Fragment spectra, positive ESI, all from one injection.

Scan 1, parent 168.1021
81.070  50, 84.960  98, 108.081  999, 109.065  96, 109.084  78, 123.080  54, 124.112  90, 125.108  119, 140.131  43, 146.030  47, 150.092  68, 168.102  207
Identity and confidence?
Likely formula C9H13NO2 ([M+H]+, ion C9H14NO2+). It comes off at 3.1 min.
Peak assignments: 81.070 = C6H9+; 108.081 = C7H10N+; 109.065 = C7H9O+; 123.080 = C8H11O+; 124.112 = C8H14N+; 150.092 = C9H12NO+; 168.102 = C9H14NO2+ precursor

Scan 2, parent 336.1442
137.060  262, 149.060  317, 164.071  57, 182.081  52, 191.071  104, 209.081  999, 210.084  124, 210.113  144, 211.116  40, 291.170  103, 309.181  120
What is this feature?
Likely formula C17H18O6 ([M+NH4]+, ion C17H22NO6+). A better scan would help confirm this. It comes off at 3.1 min.
Peak assignments: 137.060 = C8H9O2+; 149.060 = C9H9O2+; 164.071 = C9H10NO2+; 182.081 = C9H12NO3+; 191.071 = C11H11O3+; 209.081 = C11H13O4+; 210.113 = C11H16NO3+

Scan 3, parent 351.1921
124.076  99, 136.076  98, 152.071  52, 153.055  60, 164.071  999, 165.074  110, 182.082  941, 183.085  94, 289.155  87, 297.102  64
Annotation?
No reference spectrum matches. Candidate ion formulas, none certain: C18H27N2O5+ (score 0.10, explains 82%). Small ions: 153.055 C8H9O3+, 152.071 C8H10NO2+, 136.076 C8H10NO+, 124.076 C7H10NO+. It comes off at 3.1 min.

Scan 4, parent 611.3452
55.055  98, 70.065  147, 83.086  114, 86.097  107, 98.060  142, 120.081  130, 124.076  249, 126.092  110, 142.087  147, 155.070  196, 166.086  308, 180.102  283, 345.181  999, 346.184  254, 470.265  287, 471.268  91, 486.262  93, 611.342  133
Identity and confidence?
Likely formula C33H46N4O7 ([M+H]+, ion C33H47N4O7+). It comes off at 3.1 min.
Possible structures for C33H46N4O7 [M+H]+ (probability): CCC1C(C=C2NC(Cc3[nH]c(CC4NC(=O)C(C(C)O)=C4C)c(C)c3CCC(=O)O)=C(CCC(=O)O)C2C)NC(=O)C1C: 9%; CCC1C(CC2=NC(Cc3[nH]c(CC4NC(=O)C(CCO)=C4C)c(C)c3CCC(=O)O)C(CCC(=O)O)=C2C)NC(=O)C1C (in silico): 7%; CCC1=C(C)C(Cc2[nH]c(Cc3[nH]c(CC4NC(=O)C(C)C4CCO)c(C)c3CCC(=O)O)c(CCC(=O)O)c2C)NC1=O (in silico): 4%; none of these: 80%
Peak assignments: 55.055 = C4H7+; 70.065 = C4H8N+; 83.086 = C6H11+; 86.097 = C5H12N+; 98.060 = C5H8NO+; 120.081 = C8H10N+; 124.076 = C7H10NO+; 126.092 = C7H12NO+; 142.087 = C7H12NO2+; 155.070 = C8H11O3+; 166.086 = C9H12NO2+; 180.102 = C10H14NO2+; 345.181 = C19H25N2O4+; 470.265 = C26H36N3O5+; 486.262 = C26H36N3O6+; 611.342 = C33H47N4O7+ precursor

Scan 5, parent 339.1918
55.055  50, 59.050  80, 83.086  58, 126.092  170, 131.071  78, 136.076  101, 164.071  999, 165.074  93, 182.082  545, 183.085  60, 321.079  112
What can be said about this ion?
Ion formula probably C17H27N2O5+. Another ion of the same compound would help confirm this. It comes off at 3.2 min.
Peak assignments: 55.055 = C4H7+; 59.050 = C3H7O+; 83.086 = C6H11+; 126.092 = C7H12NO+; 131.071 = C6H11O3+; 136.076 = C8H10NO+; 164.071 = C9H10NO2+; 182.082 = C9H12NO3+

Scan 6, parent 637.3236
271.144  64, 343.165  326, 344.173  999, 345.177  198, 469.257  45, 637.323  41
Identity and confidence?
Likely formula C17H22N2O4 ([2M+H]+, ion C34H45N4O8+). Another ion of the same compound would help confirm this. It comes off at 3.2 min.
Peak assignments: 271.144 = C16H19N2O2+; 343.165 = C19H23N2O4+; 344.173 = C19H24N2O4+•; 637.323 = C34H45N4O8+ precursor

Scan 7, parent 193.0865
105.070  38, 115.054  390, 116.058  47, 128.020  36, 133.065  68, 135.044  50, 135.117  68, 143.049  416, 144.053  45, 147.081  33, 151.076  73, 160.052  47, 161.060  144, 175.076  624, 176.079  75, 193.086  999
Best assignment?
Likely Dehydrozingerone, COc1cc(C=CC(C)=O)ccc1O (C11H12O3, [M+H]+). It comes off at 3.2 min.
Possible structures for C11H12O3 [M+H]+ (probability): Dehydrozingerone, COc1cc(C=CC(C)=O)ccc1O: 77%; 4-(3-hydroxy-4-methoxyphenyl)but-3-en-2-one, COc1ccc(C=CC(C)=O)cc1O: 3%; none of these: 20%
Peak assignments: 105.070 = C8H9+; 115.054 = C9H7+; 133.065 = C9H9O+; 135.044 = C8H7O2+; 143.049 = C10H7O+; 147.081 = C10H11O+; 151.076 = C9H11O2+; 161.060 = C10H9O2+; 175.076 = C11H11O2+; 193.086 = C11H13O3+ precursor

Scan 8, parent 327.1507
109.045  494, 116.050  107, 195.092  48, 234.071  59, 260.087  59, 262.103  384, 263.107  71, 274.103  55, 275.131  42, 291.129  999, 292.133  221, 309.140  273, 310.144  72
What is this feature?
Tentatively N#Cc1ccc2c(c1)COC2(CCCNCO)c1ccc(F)cc1 or a related isomer (C19H19FN2O2, [M+H]+). It comes off at 3.2 min.
Possible structures for C19H19FN2O2 [M+H]+ (probability): N#Cc1ccc2c(c1)COC2(CCCNCO)c1ccc(F)cc1: 32%; CN(O)CCCC1(c2ccc(F)cc2)OCc2cc(C#N)ccc21 (in silico): 6%; none of these: 62%
Peak assignments: 109.045 = C7H6F+; 116.050 = C8H6N+; 234.071 = C16H9FN+; 260.087 = C18H11FN+; 262.103 = C18H13FN+; 274.103 = C19H13FN+; 291.129 = C19H16FN2+; 309.140 = C19H18FN2O+

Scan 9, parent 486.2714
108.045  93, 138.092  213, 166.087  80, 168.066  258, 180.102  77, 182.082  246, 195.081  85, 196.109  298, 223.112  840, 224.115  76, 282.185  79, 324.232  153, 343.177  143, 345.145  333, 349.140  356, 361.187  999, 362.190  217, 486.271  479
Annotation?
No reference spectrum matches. Formula: undetermined. Small ions: 168.066 C8H10NO3+, 166.087 C9H12NO2+, 138.092 C8H12NO+, 108.045 C6H6NO+. It comes off at 3.2 min.

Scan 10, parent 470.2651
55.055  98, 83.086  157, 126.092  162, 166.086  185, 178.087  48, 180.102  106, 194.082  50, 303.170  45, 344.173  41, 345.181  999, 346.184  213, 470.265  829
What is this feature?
Ion formula probably C26H36N3O5+. Possibly formed in the source. It comes off at 3.2 min.
Peak assignments: 55.055 = C4H7+; 83.086 = C6H11+; 126.092 = C7H12NO+; 166.086 = C9H12NO2+; 178.087 = C10H12NO2+; 180.102 = C10H14NO2+; 194.082 = C10H12NO3+; 303.170 = C17H23N2O3+; 345.181 = C19H25N2O4+; 470.265 = C26H36N3O5+ precursor

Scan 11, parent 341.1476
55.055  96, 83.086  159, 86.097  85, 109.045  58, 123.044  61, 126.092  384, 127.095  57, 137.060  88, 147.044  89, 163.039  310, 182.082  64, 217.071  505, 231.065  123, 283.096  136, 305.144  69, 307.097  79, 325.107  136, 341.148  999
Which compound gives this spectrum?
Ion formula probably C17H22N2NaO4+. It comes off at 3.2 min.
Peak assignments: 55.055 = C4H7+; 83.086 = C6H11+; 86.097 = C5H12N+; 123.044 = C7H7O2+; 126.092 = C7H12NO+; 137.060 = C8H9O2+; 147.044 = C9H7O2+; 163.039 = C9H7O3+; 182.082 = C9H12NO3+; 217.071 = C10H12NNaO3+•; 231.065 = C13H11O4+; 341.148 = C17H22N2NaO4+ precursor

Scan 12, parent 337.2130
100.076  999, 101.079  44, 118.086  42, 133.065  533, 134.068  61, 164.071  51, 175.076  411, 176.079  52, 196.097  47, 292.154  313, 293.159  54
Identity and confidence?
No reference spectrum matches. Candidate ion formulas, none certain: C18H29N2O4+ (score 0.21, explains 90%). Losses from the precursor: C2H7N to 292.154. Small ions: 100.076 C5H10NO+. It comes off at 3.2 min.

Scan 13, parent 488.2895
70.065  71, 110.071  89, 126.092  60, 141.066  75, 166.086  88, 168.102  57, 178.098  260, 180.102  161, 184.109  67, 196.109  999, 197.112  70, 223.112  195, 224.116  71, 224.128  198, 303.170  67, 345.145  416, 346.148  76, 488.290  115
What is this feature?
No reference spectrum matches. Formula: undetermined. Small ions: 168.102 C9H14NO2+, 141.066 C6H9N2O2+, 126.092 C7H12NO+, 110.071 C5H8N3+, 70.065 C4H8N+. It comes off at 3.3 min.

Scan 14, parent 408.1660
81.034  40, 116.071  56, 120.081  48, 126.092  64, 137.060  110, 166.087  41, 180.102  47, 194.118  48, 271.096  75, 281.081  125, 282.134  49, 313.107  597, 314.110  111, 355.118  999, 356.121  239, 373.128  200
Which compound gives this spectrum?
Likely formula C20H22O8 ([M+NH4]+, ion C20H26NO8+). It comes off at 3.3 min.
Possible structures for C20H22O8 [M+NH4]+ (probability): COc1cc(CCC(=O)O)cc(-c2cc(CCC(=O)O)cc(OC)c2O)c1O: 33%; COc1ccc(-c2c(C(=O)O)cc(OC)c(OC)c2OC)c(CCC(=O)O)c1: 5%; none of these: 62%
Peak assignments: 81.034 = C5H5O+; 137.060 = C8H9O2+; 166.087 = C9H12NO2+; 180.102 = C10H14NO2+; 194.118 = C11H16NO2+; 271.096 = C16H15O4+; 281.081 = C17H13O4+; 282.134 = C14H20NO5+; 313.107 = C18H17O5+; 355.118 = C20H19O6+; 373.128 = C20H21O7+

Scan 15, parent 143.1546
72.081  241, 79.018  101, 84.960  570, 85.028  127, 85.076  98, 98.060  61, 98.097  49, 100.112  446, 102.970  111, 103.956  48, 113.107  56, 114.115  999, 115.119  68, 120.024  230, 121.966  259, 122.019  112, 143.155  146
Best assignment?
Likely formula C8H18N2 ([M+H]+, ion C8H19N2+). It comes off at 3.3 min.
Peak assignments: 72.081 = C4H10N+; 85.076 = C4H9N2+; 98.097 = C6H12N+; 100.112 = C6H14N+; 113.107 = C6H13N2+; 143.155 = C8H19N2+ precursor

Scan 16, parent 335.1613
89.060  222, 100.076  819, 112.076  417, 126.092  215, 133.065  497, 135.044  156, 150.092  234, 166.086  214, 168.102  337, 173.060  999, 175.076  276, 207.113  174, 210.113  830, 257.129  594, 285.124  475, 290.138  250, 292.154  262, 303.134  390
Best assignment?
Composition C17H23N2O5+; not identified further. A better scan would help confirm this. It comes off at 3.3 min.
Peak assignments: 100.076 = C5H10NO+; 112.076 = C6H10NO+; 126.092 = C7H12NO+; 133.065 = C9H9O+; 135.044 = C8H7O2+; 150.092 = C9H12NO+; 166.086 = C9H12NO2+; 168.102 = C9H14NO2+; 173.060 = C11H9O2+; 175.076 = C11H11O2+; 207.113 = C11H15N2O2+; 210.113 = C11H16NO3+; 257.129 = C15H17N2O2+; 285.124 = C16H17N2O3+; 290.138 = C16H20NO4+; 292.154 = C16H22NO4+; 303.134 = C16H19N2O4+

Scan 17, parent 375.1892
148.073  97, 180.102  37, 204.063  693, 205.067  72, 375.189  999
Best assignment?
Ion formula probably C18H28N2NaO5+. It comes off at 3.3 min.
Peak assignments: 148.073 = C7H11NNaO+; 180.102 = C10H14NO2+; 204.063 = C9H11NNaO3+; 375.189 = C18H28N2NaO5+ precursor

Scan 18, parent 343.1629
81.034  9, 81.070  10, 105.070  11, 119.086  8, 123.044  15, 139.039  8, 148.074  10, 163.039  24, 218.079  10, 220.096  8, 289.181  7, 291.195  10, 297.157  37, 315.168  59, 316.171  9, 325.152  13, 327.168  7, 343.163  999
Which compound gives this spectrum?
Ion formula probably C17H24N2NaO4+. It comes off at 3.3 min.
Peak assignments: 81.034 = C5H5O+; 81.070 = C6H9+; 105.070 = C8H9+; 119.086 = C9H11+; 123.044 = C7H7O2+; 139.039 = C7H7O3+; 148.074 = C7H11NNaO+; 163.039 = C9H7O3+; 218.079 = C10H13NNaO3+; 220.096 = C12H14NO3+; 297.157 = C16H22N2NaO2+; 315.168 = C16H24N2NaO3+; 325.152 = C17H22N2NaO3+; 343.163 = C17H24N2NaO4+ precursor

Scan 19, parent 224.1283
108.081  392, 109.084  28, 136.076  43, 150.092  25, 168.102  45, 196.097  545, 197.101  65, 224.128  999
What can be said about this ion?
Ion formula probably C12H18NO3+. It comes off at 3.3 min.
Peak assignments: 108.081 = C7H10N+; 136.076 = C8H10NO+; 150.092 = C9H12NO+; 168.102 = C9H14NO2+; 196.097 = C10H14NO3+; 224.128 = C12H18NO3+ precursor

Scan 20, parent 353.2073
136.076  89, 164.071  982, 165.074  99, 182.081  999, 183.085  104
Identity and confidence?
Ion formula probably C18H29N2O5+. It comes off at 3.3 min.
Peak assignments: 136.076 = C8H10NO+; 164.071 = C9H10NO2+; 182.081 = C9H12NO3+

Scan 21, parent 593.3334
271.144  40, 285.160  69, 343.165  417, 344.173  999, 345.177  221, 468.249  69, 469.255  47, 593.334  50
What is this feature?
Likely formula C33H44N4O6 ([M+H]+, ion C33H45N4O6+). It comes off at 3.3 min.
Possible structures for C33H44N4O6 [M+H]+ (probability): CCC1=C(C)C(Cc2[nH]c(C=C3N=C(CC4NC(=O)C(C)C4CC)C(C)=C3CCC(=O)O)c(CCC(=O)O)c2C)NC1=O (in silico): 16%; none of these: 84%
Peak assignments: 271.144 = C16H19N2O2+; 285.160 = C17H21N2O2+; 343.165 = C19H23N2O4+; 344.173 = C19H24N2O4+•; 468.249 = C26H34N3O5+; 593.334 = C33H45N4O6+ precursor

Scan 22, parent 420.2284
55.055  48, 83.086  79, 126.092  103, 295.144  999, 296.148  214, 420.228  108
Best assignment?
Likely formula C25H29N3O3 ([M+H]+, ion C25H30N3O3+). It comes off at 3.3 min.
Peak assignments: 55.055 = C4H7+; 83.086 = C6H11+; 126.092 = C7H12NO+; 295.144 = C18H19N2O2+; 420.228 = C25H30N3O3+ precursor

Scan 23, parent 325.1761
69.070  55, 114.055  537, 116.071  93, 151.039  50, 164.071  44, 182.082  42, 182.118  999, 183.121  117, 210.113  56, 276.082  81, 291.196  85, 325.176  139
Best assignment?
Ion formula probably C16H25N2O5+. Another ion of the same compound would help confirm this. It comes off at 3.4 min.
Peak assignments: 69.070 = C5H9+; 114.055 = C5H8NO2+; 116.071 = C5H10NO2+; 151.039 = C8H7O3+; 164.071 = C9H10NO2+; 182.082 = C9H12NO3+; 182.118 = C10H16NO2+; 210.113 = C11H16NO3+; 325.176 = C16H25N2O5+ precursor

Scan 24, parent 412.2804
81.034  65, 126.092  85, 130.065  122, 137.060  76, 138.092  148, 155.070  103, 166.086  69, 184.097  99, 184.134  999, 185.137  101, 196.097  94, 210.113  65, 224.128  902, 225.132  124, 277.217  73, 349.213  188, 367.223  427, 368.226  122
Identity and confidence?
Likely formula C21H34N2O5 ([M+NH4]+, ion C21H38N3O5+). It comes off at 3.4 min.
Peak assignments: 81.034 = C5H5O+; 126.092 = C7H12NO+; 130.065 = C9H8N+; 137.060 = C8H9O2+; 138.092 = C8H12NO+; 155.070 = C8H11O3+; 166.086 = C9H12NO2+; 184.097 = C9H14NO3+; 184.134 = C10H18NO2+; 196.097 = C10H14NO3+; 210.113 = C11H16NO3+; 224.128 = C12H18NO3+; 277.217 = C18H29O2+; 349.213 = C19H29N2O4+; 367.223 = C19H31N2O5+

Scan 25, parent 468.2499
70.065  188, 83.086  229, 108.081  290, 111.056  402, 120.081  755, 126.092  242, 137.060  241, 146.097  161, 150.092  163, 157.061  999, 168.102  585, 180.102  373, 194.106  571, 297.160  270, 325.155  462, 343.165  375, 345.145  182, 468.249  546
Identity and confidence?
Ion formula probably C26H34N3O5+. A better scan would help confirm this. It comes off at 3.4 min.
Peak assignments: 70.065 = C4H8N+; 83.086 = C6H11+; 108.081 = C7H10N+; 111.056 = C5H7N2O+; 120.081 = C8H10N+; 126.092 = C7H12NO+; 137.060 = C8H9O2+; 146.097 = C10H12N+; 150.092 = C9H12NO+; 157.061 = C6H9N2O3+; 168.102 = C9H14NO2+; 180.102 = C10H14NO2+; 194.106 = C10H14N2O2+•; 297.160 = C18H21N2O2+; 325.155 = C19H21N2O3+; 343.165 = C19H23N2O4+; 345.145 = C18H21N2O5+; 468.249 = C26H34N3O5+ precursor

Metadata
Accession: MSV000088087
